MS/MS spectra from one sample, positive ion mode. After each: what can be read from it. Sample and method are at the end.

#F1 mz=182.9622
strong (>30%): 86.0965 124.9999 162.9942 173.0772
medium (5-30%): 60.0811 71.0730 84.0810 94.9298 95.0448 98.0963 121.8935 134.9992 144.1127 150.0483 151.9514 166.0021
Unassigned. RT = 14 s

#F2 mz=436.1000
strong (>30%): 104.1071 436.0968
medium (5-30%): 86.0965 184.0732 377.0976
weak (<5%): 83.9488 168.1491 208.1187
Ranked ion formulas (unconfirmed): C19H22N3O5S2+, score 0.14. Small ions: 168.1491 C9H18N3+, 104.1071 C5H14NO+, 86.0965 C5H12N+. RT = 31 s

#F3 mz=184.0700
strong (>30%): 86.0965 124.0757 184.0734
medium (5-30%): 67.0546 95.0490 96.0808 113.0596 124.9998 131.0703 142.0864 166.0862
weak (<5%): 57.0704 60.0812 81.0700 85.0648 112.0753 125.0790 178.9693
Small ions: 131.0703 C6H11O3+, 113.0596 C6H9O2+. RT = 31 s

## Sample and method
Organism or sample type: Mus musculus
Instrument: Q Exactive
Study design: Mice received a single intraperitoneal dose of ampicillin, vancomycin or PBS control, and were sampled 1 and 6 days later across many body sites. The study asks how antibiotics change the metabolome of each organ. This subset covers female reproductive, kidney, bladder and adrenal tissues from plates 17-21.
Material: kidney
Method: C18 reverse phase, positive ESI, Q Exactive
Sex: female
Extract: methanol-water (1:1)
Study: ABX 3D Mouse Plates 17-21
Repository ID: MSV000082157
